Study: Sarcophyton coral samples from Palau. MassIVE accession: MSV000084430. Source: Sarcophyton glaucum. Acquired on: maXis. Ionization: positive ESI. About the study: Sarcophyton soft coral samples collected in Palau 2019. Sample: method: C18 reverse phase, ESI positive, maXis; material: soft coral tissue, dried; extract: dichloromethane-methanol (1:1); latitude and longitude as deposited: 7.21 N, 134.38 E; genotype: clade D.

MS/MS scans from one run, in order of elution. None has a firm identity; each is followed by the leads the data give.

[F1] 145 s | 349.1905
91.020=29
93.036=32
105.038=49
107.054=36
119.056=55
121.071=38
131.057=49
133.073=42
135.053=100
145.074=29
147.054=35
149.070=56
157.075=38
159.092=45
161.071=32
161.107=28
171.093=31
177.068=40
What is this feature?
Low-mass fragments fit 161.107 C10H13N2+.

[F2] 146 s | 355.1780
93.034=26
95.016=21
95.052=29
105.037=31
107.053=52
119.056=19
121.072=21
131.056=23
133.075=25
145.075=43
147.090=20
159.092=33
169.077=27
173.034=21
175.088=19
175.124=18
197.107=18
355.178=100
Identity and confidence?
Low-mass fragments fit 169.077 C11H9N2+.

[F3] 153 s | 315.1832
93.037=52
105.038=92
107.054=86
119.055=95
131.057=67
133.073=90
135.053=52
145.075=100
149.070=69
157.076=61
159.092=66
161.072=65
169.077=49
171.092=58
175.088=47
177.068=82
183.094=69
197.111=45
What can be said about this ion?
Not annotated.

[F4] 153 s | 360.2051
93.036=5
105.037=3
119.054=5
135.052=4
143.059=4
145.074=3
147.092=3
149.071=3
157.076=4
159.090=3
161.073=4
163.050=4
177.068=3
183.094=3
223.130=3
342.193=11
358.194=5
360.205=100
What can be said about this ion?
Neutral losses: H2O to 342.193.

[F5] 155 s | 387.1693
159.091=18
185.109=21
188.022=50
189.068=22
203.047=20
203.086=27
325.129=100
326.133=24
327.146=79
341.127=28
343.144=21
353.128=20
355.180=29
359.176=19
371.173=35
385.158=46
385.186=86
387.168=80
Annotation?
Best ion formula, uncertain: C22H24N2NaO3+. This ion alone may not settle the call.

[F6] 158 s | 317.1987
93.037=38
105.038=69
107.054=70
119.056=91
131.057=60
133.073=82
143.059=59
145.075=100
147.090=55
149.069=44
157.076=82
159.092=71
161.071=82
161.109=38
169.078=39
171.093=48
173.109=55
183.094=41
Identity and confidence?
Unassigned.

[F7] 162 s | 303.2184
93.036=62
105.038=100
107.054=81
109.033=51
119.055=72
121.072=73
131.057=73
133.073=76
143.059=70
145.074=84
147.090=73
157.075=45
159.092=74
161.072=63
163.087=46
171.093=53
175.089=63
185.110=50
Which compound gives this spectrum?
No confident match or formula.

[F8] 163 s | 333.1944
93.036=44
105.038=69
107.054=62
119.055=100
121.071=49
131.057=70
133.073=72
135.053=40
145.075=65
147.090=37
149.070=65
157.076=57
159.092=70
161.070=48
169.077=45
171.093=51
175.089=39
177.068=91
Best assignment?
Low-mass fragments fit 169.077 C11H9N2+.

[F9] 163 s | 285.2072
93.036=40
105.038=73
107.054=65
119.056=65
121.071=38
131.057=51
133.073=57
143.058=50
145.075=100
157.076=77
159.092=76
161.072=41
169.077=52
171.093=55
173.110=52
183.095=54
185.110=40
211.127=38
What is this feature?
Low-mass fragments fit 169.077 C11H9N2+.

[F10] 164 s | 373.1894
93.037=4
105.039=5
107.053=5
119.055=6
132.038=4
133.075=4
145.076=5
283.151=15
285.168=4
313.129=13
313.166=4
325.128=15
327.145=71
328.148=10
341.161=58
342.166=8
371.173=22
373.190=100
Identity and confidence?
Unassigned.

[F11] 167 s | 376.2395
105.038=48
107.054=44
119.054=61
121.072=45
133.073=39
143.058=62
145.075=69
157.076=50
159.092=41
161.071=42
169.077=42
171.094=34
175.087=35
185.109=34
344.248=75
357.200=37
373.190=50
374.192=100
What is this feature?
Low-mass fragments fit 169.077 C11H9N2+.

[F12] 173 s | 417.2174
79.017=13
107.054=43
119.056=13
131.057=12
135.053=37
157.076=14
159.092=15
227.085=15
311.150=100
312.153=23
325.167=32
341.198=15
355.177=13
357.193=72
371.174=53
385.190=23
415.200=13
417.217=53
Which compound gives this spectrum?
Neutral losses: CH4O to 385.190, C2H6O to 371.174.

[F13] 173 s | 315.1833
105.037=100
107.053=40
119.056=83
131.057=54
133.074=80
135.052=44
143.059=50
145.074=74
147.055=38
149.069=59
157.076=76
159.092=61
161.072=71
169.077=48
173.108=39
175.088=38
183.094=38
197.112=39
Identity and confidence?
Unassigned.

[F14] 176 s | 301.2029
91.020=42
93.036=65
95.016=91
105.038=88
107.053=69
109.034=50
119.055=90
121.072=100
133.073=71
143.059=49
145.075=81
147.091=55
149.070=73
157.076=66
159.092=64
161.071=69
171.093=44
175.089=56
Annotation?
No annotation.

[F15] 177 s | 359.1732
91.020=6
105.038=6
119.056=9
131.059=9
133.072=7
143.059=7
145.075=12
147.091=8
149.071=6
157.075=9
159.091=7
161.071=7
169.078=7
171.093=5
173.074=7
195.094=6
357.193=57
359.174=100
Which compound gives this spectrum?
No confident match or formula.

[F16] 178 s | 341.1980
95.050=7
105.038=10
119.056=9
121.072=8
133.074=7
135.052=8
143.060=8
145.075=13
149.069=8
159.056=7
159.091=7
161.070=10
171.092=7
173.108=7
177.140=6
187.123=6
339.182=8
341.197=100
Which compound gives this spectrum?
Low-mass fragments fit 143.060 C9H7N2+.

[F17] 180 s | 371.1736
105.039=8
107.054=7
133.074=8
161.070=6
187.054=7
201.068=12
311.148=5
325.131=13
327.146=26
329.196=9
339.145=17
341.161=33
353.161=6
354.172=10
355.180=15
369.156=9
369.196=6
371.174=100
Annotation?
Neutral losses: CH2O to 341.161, C2H6O to 325.131.

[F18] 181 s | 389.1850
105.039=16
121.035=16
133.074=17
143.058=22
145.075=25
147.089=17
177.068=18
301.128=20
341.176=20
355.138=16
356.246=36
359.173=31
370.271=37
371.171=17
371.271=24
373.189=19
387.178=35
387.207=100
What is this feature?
Neutral losses: CH2O to 359.173.

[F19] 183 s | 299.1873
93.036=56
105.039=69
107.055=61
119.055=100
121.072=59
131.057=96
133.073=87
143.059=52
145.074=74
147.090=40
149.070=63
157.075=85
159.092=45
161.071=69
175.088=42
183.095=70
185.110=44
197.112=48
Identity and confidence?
No confident match or formula.

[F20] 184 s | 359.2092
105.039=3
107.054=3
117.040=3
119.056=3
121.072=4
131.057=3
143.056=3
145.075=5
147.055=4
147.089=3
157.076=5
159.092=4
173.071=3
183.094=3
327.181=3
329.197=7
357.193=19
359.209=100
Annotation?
Tentative formulas, best first: C19H27N4O3+, score 0.56. If right, neutral C19H26N4O3, [M+H]+. Under C19H27N4O3+: peaks explained: 329.197 C18H25N4O2+, 327.181 C18H23N4O2+, 173.071 C10H9N2O+, 147.055 C8H7N2O+, 143.056 C4H7N4O2+. Neutral losses: CH2O to 329.197.

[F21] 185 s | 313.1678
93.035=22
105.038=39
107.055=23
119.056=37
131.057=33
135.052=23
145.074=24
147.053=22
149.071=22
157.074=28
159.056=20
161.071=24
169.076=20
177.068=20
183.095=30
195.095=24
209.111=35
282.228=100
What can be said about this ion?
Low-mass fragments fit 169.076 C11H9N2+.

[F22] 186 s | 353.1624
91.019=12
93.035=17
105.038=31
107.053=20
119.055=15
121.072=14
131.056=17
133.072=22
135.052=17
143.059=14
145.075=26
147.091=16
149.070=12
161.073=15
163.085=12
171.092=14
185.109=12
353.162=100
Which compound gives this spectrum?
Unknown.

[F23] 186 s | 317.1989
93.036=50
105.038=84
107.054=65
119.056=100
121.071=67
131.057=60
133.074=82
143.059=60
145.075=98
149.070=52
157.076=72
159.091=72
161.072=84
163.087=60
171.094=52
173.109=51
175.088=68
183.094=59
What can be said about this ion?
No confident match or formula.

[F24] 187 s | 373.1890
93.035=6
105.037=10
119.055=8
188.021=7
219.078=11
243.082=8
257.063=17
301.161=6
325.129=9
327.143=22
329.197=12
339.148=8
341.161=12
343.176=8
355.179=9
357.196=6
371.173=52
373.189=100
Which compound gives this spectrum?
Neutral losses: H2O to 355.179, CH4O to 341.161.

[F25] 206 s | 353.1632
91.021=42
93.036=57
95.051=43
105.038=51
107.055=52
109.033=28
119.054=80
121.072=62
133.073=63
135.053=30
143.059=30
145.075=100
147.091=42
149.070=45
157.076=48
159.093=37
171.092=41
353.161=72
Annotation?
Unassigned.
